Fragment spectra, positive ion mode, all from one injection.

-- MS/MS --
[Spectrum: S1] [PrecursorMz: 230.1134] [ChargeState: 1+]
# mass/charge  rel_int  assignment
70.065  7  C4H8N+ loss of C5H8N2O4
87.055  8  C3H7N2O+ loss of C6H9NO3
116.071  31  C5H10NO2+ loss of C4H6N2O2
125.071  11  C6H9N2O+ loss of C3H7NO3
171.077  44  C7H11N2O3+ loss of C2H5NO
195.077  40  C9H11N2O3+ loss of H2O + NH3
196.061  100
212.103  8  C9H14N3O3+ loss of H2O
213.087  41  C9H13N2O4+ loss of NH3
230.113  7  C9H16N3O4+ (precursor)
Composition C9H16N3O4+; not identified further. Retention time: 1.0 min. CE 32.

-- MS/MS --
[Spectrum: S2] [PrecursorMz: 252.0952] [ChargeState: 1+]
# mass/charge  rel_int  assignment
138.016  4  C4H5NNaO3+ loss of C5H10N2O
155.043  92  C4H8N2NaO3+ loss of C5H7NO
252.095  100  C9H15N3NaO4+ (precursor)
Likely prolylasparagine, NC(=O)CC(NC(=O)C1CCCN1)C(=O)O or a close isomer (C9H15N3O4, [M+Na]+). Retention time: 1.0 min. CE 32.
Possible structures for C9H15N3O4 [M+Na]+ (probability): 0.75 prolylasparagine, NC(=O)CC(NC(=O)C1CCCN1)C(=O)O; 0.25 something else

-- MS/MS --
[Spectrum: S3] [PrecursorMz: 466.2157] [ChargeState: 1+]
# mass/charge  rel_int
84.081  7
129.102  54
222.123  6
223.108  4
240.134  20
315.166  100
Ranked ion formulas (unconfirmed): C18H28N9O6+ (score 0.16, explains 100%). By mass alone: 129.102 C6H13N2O+, 84.081 C5H10N+. Retention time: 1.0 min. CE 32.

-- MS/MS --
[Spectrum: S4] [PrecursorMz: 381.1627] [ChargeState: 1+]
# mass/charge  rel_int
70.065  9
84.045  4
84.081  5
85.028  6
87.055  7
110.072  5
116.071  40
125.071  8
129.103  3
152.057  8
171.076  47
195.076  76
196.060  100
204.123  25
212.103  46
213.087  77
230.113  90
By mass alone: 171.076 C7H11N2O3+, 125.071 C6H9N2O+, 116.071 C5H10NO2+, 87.055 C3H7N2O+, 85.028 C4H5O2+, 70.065 C4H8N+. Retention time: 1.0 min. CE 32.

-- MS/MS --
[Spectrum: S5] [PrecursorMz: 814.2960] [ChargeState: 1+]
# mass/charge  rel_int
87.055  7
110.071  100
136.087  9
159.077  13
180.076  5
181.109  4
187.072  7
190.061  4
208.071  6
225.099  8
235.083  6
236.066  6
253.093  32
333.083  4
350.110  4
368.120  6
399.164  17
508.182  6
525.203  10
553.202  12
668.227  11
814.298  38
By mass alone: 159.077 C6H11N2O3+, 136.087 C7H10N3+, 110.071 C5H8N3+, 87.055 C3H7N2O+. Often a marker: 110.071 (histidine immonium); isomers are possible. Retention time: 1.0 min. CE 32.

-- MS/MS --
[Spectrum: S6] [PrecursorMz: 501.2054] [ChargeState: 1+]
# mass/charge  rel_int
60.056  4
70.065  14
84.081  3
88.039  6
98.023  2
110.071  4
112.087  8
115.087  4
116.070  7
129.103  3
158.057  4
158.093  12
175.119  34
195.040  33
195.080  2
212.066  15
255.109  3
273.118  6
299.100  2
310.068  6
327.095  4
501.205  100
By mass alone: 158.093 C6H12N3O2+, 129.103 C6H13N2O+, 116.070 C5H10NO2+, 115.087 C5H11N2O+, 112.087 C5H10N3+, 110.071 C5H8N3+, 98.023 C4H4NO2+, 88.039 C3H6NO2+, 84.081 C5H10N+, 70.065 C4H8N+. Often a marker: 70.065 (proline immonium); isomers are possible. Retention time: 1.0 min. CE 32.

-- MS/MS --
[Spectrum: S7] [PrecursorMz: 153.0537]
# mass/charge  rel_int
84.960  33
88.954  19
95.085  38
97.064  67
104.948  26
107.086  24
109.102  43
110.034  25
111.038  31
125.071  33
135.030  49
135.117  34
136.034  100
By mass alone: 110.034 C4H4N3O+, 97.064 C6H9O+. The spectrum may be mixed. Retention time: 1.0 min. CE 32.

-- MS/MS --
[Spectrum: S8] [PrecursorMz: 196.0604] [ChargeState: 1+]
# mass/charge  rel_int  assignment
70.065  9
71.049  1  C4H7O+ loss of C5H3NO3
81.033  1  C5H5O+ loss of C4H5NO3
98.024  1  C4H4NO2+ loss of C5H6O2
99.007  1  C4H3O3+ loss of C5H7NO
110.024  8  C5H4NO2+ loss of C4H6O2
114.055  1  C5H8NO2+ loss of C4H2O2
122.060  1  C7H8NO+ loss of C2H2O3
124.039  1  C6H6NO2+ loss of C3H4O2
125.070  1
126.074  2
132.045  1  C8H6NO+ loss of CH2O2 + H2O
136.040  2  C7H6NO2+ loss of C2H4O2
140.070  1  C7H10NO2+ loss of C2O2
150.055  7  C8H8NO2+ loss of CH2O2
154.069  1
168.065  1  C8H10NO3+ loss of CO
196.060  100  C9H10NO4+ (precursor)
Composition C9H10NO4+; not identified further. May be an in-source fragment. Retention time: 1.0 min. CE 32.

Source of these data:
Organism: Homo sapiens
Mass spectrometer: Thermo Q Exactive HF-X Orbitrap
Study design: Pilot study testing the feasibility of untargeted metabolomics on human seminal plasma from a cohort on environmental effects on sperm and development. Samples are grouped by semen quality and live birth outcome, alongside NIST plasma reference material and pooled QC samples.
Material: seminal plasma
Birth outcome: Live birth
Clinical group: normal semen quality
Sample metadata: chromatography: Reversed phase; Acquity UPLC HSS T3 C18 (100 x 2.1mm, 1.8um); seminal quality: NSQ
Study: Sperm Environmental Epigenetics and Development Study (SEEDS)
